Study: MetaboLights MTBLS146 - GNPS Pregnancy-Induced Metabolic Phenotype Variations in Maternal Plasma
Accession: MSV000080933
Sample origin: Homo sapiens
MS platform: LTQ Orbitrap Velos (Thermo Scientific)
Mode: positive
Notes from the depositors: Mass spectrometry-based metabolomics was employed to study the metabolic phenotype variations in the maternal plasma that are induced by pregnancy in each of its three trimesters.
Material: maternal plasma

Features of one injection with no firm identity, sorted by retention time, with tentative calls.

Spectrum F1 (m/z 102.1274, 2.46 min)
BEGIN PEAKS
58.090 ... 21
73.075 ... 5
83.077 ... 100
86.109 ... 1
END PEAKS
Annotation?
Best ion formula, uncertain: C6H16N+. This scan alone may not settle the call. Much of the strong signal is not assigned to this ion.

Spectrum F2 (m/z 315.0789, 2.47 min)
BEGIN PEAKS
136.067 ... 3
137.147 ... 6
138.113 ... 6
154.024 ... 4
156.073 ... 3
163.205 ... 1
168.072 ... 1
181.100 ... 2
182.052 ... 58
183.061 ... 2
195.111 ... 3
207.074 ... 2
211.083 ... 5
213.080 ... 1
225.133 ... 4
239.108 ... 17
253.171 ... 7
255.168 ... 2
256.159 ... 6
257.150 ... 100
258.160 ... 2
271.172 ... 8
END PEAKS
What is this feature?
Best ion formula, uncertain: C10H16N2NaO8+. This scan alone may not settle the call. Much of the strong signal is not assigned to this ion.

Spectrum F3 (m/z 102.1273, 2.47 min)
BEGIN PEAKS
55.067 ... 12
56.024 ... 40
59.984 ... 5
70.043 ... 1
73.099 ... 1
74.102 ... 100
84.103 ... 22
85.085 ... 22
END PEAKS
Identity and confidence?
Best ion formula, uncertain: C6H16N+. This scan alone may not settle the call. Much of the strong signal is not assigned to this ion.

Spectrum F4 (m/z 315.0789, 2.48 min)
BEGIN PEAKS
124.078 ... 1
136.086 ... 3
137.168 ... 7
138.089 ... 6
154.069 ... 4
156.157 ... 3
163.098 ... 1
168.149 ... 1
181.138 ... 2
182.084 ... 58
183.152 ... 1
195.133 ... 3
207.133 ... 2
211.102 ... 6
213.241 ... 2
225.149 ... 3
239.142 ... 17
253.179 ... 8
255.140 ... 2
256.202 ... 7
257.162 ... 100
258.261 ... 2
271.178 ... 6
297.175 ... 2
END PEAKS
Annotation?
Best ion formula, uncertain: C10H16N2NaO8+. This scan alone may not settle the call. Much of the strong signal is not assigned to this ion.

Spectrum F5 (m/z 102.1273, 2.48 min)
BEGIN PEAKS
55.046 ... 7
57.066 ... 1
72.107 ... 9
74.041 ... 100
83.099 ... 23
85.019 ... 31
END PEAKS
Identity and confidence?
Best ion formula, uncertain: C6H16N+. Much of the strong signal is not assigned to this ion.

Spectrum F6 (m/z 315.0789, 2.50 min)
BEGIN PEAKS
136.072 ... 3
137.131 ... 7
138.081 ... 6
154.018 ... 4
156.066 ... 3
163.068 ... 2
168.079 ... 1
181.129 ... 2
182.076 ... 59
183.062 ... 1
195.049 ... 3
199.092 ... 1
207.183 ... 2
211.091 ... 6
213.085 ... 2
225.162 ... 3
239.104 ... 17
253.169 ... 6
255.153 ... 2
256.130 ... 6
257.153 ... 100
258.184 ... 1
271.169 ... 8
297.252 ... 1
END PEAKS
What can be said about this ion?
Best ion formula, uncertain: C10H16N2NaO8+. This scan alone may not settle the call. Much of the strong signal is not assigned to this ion.

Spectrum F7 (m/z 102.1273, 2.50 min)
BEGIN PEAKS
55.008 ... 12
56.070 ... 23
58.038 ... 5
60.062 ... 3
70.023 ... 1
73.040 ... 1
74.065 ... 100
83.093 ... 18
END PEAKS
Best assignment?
Best ion formula, uncertain: C6H16N+. This scan alone may not settle the call. Much of the strong signal is not assigned to this ion.

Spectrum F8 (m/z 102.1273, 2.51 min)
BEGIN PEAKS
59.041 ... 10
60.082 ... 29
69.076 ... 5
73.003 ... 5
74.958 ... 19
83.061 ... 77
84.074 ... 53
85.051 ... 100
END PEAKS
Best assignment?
Best ion formula, uncertain: C6H16N+. This scan alone may not settle the call. Much of the strong signal is not assigned to this ion.
